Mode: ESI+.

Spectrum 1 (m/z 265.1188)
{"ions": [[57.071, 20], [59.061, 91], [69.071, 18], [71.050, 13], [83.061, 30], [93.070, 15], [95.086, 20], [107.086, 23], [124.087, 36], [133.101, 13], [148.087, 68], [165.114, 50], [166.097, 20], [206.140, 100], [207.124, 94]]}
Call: Tentative composition C13H17N2O4+. The call may need more than this one scan. It comes off at 12.1 min.

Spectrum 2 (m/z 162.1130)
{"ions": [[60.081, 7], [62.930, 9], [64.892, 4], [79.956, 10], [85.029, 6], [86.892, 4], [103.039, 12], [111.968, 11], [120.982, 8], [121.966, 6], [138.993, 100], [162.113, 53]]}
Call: Composition C7H16NO3+; not identified further. This scan alone may not settle the call. It comes off at 12.1 min.

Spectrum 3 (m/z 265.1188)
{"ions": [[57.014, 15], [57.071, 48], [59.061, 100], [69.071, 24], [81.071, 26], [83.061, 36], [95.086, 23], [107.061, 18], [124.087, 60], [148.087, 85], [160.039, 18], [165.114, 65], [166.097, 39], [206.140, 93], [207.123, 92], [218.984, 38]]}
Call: Tentative composition C13H17N2O4+. The call may need more than this one scan. It comes off at 12.1 min.

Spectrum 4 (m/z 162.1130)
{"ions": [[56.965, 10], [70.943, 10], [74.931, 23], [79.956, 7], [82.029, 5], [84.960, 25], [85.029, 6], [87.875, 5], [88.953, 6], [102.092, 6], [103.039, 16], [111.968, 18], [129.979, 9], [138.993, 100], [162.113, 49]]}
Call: Composition C7H16NO3+; not identified further. This scan alone may not settle the call. It comes off at 12.2 min.

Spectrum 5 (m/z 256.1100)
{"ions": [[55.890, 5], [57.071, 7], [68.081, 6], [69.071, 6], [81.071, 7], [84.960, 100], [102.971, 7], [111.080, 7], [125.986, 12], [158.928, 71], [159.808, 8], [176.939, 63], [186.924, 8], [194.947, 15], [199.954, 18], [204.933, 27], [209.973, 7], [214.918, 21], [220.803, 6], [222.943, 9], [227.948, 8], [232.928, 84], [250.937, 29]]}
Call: Likely inorganic or metal-containing ion. It comes off at 12.2 min.

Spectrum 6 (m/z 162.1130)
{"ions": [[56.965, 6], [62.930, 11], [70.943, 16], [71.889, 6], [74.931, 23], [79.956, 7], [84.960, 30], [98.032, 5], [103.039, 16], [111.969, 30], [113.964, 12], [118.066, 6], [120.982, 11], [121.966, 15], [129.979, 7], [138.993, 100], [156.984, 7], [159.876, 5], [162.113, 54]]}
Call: Composition C7H16NO3+; not identified further. This scan alone may not settle the call. Much of the strong signal is not assigned to this ion. It comes off at 12.2 min.

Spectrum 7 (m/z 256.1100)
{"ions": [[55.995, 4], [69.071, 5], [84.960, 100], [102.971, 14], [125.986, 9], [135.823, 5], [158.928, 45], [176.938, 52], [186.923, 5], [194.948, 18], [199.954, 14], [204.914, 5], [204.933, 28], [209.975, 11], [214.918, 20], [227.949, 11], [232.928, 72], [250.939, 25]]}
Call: Likely inorganic or metal-containing ion. It comes off at 12.2 min.

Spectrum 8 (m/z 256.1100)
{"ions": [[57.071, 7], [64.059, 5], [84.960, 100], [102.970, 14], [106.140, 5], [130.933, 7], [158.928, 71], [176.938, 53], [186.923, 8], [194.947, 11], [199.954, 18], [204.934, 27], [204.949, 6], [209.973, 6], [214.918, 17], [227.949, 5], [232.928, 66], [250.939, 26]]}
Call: Likely inorganic or metal-containing ion. It comes off at 12.2 min.

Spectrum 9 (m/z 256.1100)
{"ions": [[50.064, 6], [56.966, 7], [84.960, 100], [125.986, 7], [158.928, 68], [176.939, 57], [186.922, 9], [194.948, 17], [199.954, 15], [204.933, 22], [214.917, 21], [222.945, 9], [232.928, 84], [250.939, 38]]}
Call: Likely inorganic or metal-containing ion. It comes off at 12.2 min.

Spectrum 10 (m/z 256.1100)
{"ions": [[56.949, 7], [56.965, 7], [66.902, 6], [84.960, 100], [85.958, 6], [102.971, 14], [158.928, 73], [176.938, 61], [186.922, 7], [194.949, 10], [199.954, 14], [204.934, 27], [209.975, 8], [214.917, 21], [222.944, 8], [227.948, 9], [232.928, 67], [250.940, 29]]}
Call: Likely inorganic or metal-containing ion. It comes off at 12.2 min.

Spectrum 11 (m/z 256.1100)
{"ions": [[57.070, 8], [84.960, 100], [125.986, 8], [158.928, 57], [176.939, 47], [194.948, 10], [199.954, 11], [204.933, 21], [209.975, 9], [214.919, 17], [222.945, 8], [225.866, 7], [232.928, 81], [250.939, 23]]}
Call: Likely inorganic or metal-containing ion. It comes off at 12.2 min.

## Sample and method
MS platform: Q Exactive Plus
Run type: blank
Method: positive mode, Q Exactive Plus
Title: 06242021-swab-project- -run-by
